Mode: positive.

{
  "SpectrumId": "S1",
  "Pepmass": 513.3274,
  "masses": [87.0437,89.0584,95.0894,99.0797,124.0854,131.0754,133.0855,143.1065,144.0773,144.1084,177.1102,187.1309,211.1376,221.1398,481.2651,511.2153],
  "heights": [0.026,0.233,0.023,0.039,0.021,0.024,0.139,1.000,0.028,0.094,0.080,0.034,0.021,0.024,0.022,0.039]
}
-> Ion C24H49O11+, likely [M+H]+ of C24H48O11; structure open. A better scan would help confirm this. tR 3.0 min.
Structure candidates for C24H48O11 [M+H]+, most likely first: CCCCCC(=O)OCCOCCOCCOCCOCCOCCOCCOCCOCCO 28%; not listed 72%
Peak assignments: 133.0855 = C6H13O3+; 143.1065 = C8H15O2+

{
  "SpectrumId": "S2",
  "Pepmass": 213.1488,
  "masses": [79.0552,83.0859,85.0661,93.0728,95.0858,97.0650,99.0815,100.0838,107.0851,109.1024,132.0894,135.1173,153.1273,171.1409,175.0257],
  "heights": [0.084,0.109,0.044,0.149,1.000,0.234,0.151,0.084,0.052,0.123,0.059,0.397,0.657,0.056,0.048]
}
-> Ion C12H21O3+, likely [M+H]+ of C12H20O3; structure open. tR 3.0 min.
Peak assignments: 79.0552 = C6H7+; 83.0859 = C6H11+; 95.0858 = C7H11+; 97.0650 = C6H9O+; 99.0815 = C6H11O+; 107.0851 = C8H11+; 135.1173 = C10H15+; 153.1273 = C10H17O+

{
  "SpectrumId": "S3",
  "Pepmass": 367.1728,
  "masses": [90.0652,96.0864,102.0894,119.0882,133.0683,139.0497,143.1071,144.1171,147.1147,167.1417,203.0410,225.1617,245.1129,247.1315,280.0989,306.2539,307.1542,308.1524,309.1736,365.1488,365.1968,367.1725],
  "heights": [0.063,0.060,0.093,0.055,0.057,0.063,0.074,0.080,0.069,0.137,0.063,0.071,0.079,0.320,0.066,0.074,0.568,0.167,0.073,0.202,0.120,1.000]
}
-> Ion formula probably C17H28NaO7+. tR 3.1 min.

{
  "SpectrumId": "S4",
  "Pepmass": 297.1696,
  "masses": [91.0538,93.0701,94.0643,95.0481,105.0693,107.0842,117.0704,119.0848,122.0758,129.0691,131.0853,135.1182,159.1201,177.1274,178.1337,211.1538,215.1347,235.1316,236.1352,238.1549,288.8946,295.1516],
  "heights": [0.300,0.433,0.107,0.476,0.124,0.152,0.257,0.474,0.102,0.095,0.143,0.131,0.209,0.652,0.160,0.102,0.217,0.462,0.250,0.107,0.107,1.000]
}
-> Ion C16H25O5+, likely [M+H]+ of C16H24O5; structure open. A better scan would help confirm this. tR 3.1 min.
Structure candidates for C16H24O5 [M+H]+, most likely first: 7-(4-acetyloxy-5-oxocyclopenten-1-yl)heptyl acetate, CC(=O)OCCCCCCCC1=CCC(OC(C)=O)C1=O 15%; Talaperoxide A, CC(=O)OC1CCC23CC1OOC2(C)C(=O)CCC3(C)C 8%; 7-(2-acetyloxy-5-oxocyclopent-3-en-1-yl)heptyl acetate, CC(=O)OCCCCCCCC1C(=O)C=CC1OC(C)=O 4%; not listed 73%
Peak assignments: 91.0538 = C7H7+; 93.0701 = C7H9+; 95.0481 = C6H7O+; 105.0693 = C8H9+; 117.0704 = C9H9+; 119.0848 = C9H11+; 129.0691 = C10H9+; 131.0853 = C10H11+; 177.1274 = C12H17O+; 235.1316 = C14H19O3+; 238.1549 = C14H22O3+•

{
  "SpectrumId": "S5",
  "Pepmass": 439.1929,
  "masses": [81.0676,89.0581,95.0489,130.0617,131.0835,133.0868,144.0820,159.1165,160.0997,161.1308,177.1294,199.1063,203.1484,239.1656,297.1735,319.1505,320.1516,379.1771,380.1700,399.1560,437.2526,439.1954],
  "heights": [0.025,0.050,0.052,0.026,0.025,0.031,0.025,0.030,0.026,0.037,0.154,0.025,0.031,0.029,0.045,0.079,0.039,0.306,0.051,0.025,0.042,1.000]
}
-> Ion formula probably C20H32NaO9+. A better scan would help confirm this. tR 3.1 min.
Peak assignments: 95.0489 = C6H7O+; 133.0868 = C6H13O3+; 159.1165 = C12H15+; 239.1656 = C14H23O3+; 319.1505 = C16H24NaO5+; 379.1771 = C20H27O7+; 439.1954 = C20H32NaO9+ (precursor)

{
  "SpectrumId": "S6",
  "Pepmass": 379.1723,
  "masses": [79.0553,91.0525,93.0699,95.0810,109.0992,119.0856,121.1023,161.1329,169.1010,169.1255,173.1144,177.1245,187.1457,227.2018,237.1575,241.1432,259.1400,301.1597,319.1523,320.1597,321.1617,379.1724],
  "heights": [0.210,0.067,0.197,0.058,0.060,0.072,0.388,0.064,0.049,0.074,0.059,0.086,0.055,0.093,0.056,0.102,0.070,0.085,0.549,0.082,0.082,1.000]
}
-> Ion formula probably C18H28NaO7+. tR 3.1 min.
Peak assignments: 79.0553 = C6H7+; 93.0699 = C7H9+; 119.0856 = C9H11+; 161.1329 = C12H17+; 169.1010 = C13H13+; 177.1245 = C10H18NaO+; 227.2018 = C14H27O2+; 241.1432 = C13H21O4+; 319.1523 = C16H24NaO5+; 320.1597 = C16H25NaO5+•; 379.1724 = C18H28NaO7+ (precursor)

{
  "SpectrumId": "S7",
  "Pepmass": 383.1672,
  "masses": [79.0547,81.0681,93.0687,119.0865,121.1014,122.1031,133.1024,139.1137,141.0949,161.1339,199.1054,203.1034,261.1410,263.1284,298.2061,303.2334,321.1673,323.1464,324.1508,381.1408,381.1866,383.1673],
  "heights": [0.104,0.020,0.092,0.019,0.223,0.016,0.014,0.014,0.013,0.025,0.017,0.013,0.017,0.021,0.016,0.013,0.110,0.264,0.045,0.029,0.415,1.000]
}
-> Ion C17H28NaO8+, likely [M+Na]+ of C17H28O8; structure open. Class: Carboxylic acids and derivatives. tR 3.2 min.
Structure candidates for C17H28O8 [M+Na]+, most likely first: 4,6,8-triacetyloxynonan-2-yl acetate, CC(=O)OC(C)CC(CC(CC(C)OC(C)=O)OC(C)=O)OC(C)=O 25%; [5-acetyloxy-3,3-bis(2-acetyloxyethyl)pentyl] acetate, CC(=O)OCCC(CCOC(C)=O)(CCOC(C)=O)CCOC(C)=O 23%; [(2R,3R,4R,5S)-3,4,5-triacetyloxynonan-2-yl] acetate, CCCCC(OC(C)=O)C(OC(C)=O)C(OC(C)=O)C(C)OC(C)=O 8%; not listed 44%
Peak assignments: 79.0547 = C6H7+; 119.0865 = C9H11+; 121.1014 = C9H13+; 263.1284 = C15H19O4+; 321.1673 = C16H26NaO5+; 323.1464 = C15H24NaO6+; 383.1673 = C17H28NaO8+ (precursor)

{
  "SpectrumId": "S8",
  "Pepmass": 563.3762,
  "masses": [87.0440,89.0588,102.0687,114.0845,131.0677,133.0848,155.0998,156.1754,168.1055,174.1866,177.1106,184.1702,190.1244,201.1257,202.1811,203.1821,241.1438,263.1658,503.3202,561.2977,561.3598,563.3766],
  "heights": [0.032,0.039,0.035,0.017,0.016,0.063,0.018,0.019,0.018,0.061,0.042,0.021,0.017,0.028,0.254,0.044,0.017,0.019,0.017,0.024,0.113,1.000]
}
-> Ion formula probably C27H56NaO10+. Another ion of the same compound would help confirm this. tR 3.2 min.

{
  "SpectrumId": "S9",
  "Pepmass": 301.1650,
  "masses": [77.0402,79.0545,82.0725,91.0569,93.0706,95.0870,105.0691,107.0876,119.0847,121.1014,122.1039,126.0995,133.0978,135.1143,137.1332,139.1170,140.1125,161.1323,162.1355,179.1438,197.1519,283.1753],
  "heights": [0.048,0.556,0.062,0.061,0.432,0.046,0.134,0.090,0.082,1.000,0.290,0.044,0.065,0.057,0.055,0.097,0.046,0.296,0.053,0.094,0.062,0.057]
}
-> Ion C15H25O6+, likely [M+H]+ of C15H24O6; structure open. tR 3.2 min.
Peak assignments: 79.0545 = C6H7+; 93.0706 = C7H9+; 105.0691 = C8H9+; 119.0847 = C9H11+; 121.1014 = C9H13+; 137.1332 = C10H17+; 161.1323 = C12H17+; 179.1438 = C12H19O+

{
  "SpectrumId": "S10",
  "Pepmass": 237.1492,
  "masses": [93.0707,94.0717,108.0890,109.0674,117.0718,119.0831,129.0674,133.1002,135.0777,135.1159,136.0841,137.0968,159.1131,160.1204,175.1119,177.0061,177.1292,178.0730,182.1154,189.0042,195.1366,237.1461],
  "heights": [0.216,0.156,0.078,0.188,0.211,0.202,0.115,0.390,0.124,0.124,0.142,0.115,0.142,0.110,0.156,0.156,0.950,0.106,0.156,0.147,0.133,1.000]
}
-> Mass differences fit C2H4O2 to 177.1292. Low-mass fragments fit 137.0968 C9H13O+, 93.0707 C7H9+. tR 3.2 min.

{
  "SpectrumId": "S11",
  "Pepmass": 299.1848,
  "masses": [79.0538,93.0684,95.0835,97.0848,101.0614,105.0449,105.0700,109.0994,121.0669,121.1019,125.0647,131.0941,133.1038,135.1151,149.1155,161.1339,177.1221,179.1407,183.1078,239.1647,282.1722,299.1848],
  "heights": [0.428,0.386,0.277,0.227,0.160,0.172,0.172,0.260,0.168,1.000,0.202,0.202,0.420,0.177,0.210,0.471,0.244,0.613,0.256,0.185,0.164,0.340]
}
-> Ion formula probably C16H27O5+. Some main peaks are unassigned, so the spectrum may be mixed. tR 3.2 min.

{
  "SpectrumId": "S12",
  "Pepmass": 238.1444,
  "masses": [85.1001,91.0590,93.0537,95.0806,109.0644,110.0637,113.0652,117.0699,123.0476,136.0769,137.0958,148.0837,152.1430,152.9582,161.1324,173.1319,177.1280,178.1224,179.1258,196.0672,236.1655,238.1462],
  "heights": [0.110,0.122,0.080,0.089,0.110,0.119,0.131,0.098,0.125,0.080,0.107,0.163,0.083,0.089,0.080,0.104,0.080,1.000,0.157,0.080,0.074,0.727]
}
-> Mass differences fit C2H4O2 to 178.1224. Low-mass fragments fit 161.1324 C12H17+, 152.1430 C10H18N+, 117.0699 C9H9+, 93.0537 C3H9O3+. Formula candidates: C13H20NO3+ 0.34. tR 3.2 min.

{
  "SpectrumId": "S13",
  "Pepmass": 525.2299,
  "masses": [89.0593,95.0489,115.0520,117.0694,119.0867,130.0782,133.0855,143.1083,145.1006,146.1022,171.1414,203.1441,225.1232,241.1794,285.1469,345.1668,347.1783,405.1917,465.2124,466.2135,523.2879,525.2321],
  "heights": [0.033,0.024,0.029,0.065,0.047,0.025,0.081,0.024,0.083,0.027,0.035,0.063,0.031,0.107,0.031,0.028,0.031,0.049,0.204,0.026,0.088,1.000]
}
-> Ion C24H38NaO11+, likely [M+Na]+ of C24H38O11; structure open. tR 3.3 min.
Peak assignments: 89.0593 = C4H9O2+; 95.0489 = C6H7O+; 117.0694 = C9H9+; 119.0867 = C9H11+; 130.0782 = C10H10+•; 133.0855 = C6H13O3+; 145.1006 = C11H13+; 203.1441 = C14H19O+; 241.1794 = C14H25O3+; 345.1668 = C18H26NaO5+; 405.1917 = C22H29O7+; 525.2321 = C24H38NaO11+ (precursor)

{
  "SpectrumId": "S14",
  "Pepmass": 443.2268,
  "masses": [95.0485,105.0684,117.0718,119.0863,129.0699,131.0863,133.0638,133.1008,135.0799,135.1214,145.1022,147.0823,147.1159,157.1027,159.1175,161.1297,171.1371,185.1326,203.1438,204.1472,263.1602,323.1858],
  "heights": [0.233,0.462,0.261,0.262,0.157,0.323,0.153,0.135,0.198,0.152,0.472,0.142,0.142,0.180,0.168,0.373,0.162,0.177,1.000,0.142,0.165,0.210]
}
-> Ion formula probably C22H35O9+. tR 3.3 min.
Peak assignments: 95.0485 = C6H7O+; 119.0863 = C9H11+; 129.0699 = C10H9+; 131.0863 = C10H11+; 133.1008 = C10H13+; 135.0799 = C9H11O+; 145.1022 = C11H13+; 147.1159 = C11H15+; 159.1175 = C12H15+; 171.1371 = C10H19O2+; 185.1326 = C14H17+; 203.1438 = C14H19O+; 323.1858 = C18H27O5+

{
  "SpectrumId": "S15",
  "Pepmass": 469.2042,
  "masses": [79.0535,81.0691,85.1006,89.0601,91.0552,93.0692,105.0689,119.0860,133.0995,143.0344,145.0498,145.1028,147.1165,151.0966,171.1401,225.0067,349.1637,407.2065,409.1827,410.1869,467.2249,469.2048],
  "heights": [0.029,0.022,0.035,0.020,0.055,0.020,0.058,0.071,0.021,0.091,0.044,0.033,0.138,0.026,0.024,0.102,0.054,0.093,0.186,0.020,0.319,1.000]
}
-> Ion C21H34NaO10+, likely [M+Na]+ of C21H34O10; structure open. A better scan would help confirm this. tR 3.3 min.
Peak assignments: 79.0535 = C6H7+; 81.0691 = C6H9+; 85.1006 = C6H13+; 89.0601 = C4H9O2+; 91.0552 = C7H7+; 93.0692 = C7H9+; 119.0860 = C9H11+; 143.0344 = C6H7O4+; 145.0498 = C6H9O4+; 147.1165 = C11H15+; 151.0966 = C6H15O4+; 407.2065 = C20H32NaO7+; 409.1827 = C19H30NaO8+; 469.2048 = C21H34NaO10+ (precursor)

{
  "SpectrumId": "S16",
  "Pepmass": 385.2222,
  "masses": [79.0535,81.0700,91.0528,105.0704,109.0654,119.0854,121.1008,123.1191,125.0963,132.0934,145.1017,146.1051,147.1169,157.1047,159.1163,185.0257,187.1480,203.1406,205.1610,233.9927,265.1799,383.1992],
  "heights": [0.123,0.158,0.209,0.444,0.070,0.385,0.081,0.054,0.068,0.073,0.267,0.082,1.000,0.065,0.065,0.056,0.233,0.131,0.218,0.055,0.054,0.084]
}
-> Ion C20H33O7+, likely [M+H]+ of C20H32O7; structure open. A better scan would help confirm this. tR 3.3 min.
Peak assignments: 79.0535 = C6H7+; 81.0700 = C6H9+; 105.0704 = C8H9+; 109.0654 = C7H9O+; 119.0854 = C9H11+; 121.1008 = C9H13+; 125.0963 = C8H13O+; 145.1017 = C11H13+; 147.1169 = C11H15+; 159.1163 = C12H15+; 187.1480 = C14H19+; 265.1799 = C16H25O3+

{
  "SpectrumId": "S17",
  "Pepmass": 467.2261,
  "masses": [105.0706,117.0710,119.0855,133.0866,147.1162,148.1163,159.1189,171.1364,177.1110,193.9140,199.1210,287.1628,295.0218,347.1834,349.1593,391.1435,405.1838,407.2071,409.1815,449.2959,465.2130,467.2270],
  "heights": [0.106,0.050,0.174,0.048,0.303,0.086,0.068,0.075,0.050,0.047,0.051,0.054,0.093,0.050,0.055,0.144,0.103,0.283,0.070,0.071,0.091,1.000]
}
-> Ion formula probably C22H36NaO9+. A better scan would help confirm this. tR 3.3 min.

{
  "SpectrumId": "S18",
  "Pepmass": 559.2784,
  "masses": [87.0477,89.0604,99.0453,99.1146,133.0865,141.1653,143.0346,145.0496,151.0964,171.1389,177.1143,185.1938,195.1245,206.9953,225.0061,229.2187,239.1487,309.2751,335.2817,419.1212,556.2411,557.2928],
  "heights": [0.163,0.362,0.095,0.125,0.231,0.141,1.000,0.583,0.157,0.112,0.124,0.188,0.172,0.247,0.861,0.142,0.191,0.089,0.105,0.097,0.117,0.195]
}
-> Low-mass fragments fit 171.1389 C10H19O2+, 133.0865 C6H13O3+, 89.0604 C4H9O2+. Possible markers: 133.0865 (polyethylene glycol unit), 89.0604 (polyethylene glycol unit). tR 3.4 min.

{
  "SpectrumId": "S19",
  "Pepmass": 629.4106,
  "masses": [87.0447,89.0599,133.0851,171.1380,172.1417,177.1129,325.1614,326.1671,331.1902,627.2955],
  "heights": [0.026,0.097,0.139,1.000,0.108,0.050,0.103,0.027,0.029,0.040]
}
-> [M+H]+ of C30H60O13; best candidate, uncertain: CCCCCCCC(=O)OCCOCCOCCOCCOCCOCCOCCOCCOCCOCCOCCO. Class: Fatty Acyls. tR 3.5 min.
Structure candidates for C30H60O13 [M+H]+, most likely first: CCCCCCCC(=O)OCCOCCOCCOCCOCCOCCOCCOCCOCCOCCOCCO 66%; CCCCC(CC)C(=O)OCCOCCOCCOCCOCCOCCOCCOCCOCCOCCOCCO 7%; not listed 27%
Peak assignments: 89.0599 = C4H9O2+; 133.0851 = C6H13O3+; 171.1380 = C10H19O2+; 177.1129 = C8H17O4+

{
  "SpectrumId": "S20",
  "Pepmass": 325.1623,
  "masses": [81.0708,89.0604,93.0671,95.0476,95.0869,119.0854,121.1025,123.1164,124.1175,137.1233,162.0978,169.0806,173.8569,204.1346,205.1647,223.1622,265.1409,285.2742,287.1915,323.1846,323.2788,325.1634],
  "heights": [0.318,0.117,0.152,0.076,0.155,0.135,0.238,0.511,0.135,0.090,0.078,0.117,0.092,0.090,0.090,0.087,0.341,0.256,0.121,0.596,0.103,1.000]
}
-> Ion formula probably C15H26NaO6+. tR 3.5 min.

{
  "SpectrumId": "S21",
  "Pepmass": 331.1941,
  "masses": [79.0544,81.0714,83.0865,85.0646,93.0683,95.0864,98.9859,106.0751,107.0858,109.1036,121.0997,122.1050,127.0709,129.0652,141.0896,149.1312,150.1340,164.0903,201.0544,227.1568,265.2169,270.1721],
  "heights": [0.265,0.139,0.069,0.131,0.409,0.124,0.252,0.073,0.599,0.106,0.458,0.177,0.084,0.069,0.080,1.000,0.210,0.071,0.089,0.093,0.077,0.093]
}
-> Low-mass fragments fit 129.0652 C5H9N2O2+, 107.0858 C8H11+, 95.0864 C7H11+, 83.0865 C6H11+, 79.0544 C6H7+. tR 3.5 min.

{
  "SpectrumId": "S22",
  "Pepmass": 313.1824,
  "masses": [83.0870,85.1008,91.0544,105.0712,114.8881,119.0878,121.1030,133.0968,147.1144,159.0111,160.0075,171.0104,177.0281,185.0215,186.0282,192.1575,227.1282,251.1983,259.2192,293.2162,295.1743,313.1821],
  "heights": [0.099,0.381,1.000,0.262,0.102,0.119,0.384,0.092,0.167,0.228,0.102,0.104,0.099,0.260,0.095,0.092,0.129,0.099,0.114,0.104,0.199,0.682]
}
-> Ion formula probably C17H29O3S+. tR 3.5 min.
Peak assignments: 85.1008 = C6H13+; 91.0544 = C7H7+; 159.0111 = C6H7O3S+; 171.0104 = C7H7O3S+; 295.1743 = C17H27O2S+; 313.1821 = C17H29O3S+ (precursor)

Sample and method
Source: Homo sapiens
Acquired on: maXis
Sample: extract: 90% ethanol; method: RP C18 LC-MS/MS positive, maXis qTOF; material: feces (swab extract)
Study: AMG 500 antibiotics 09222016
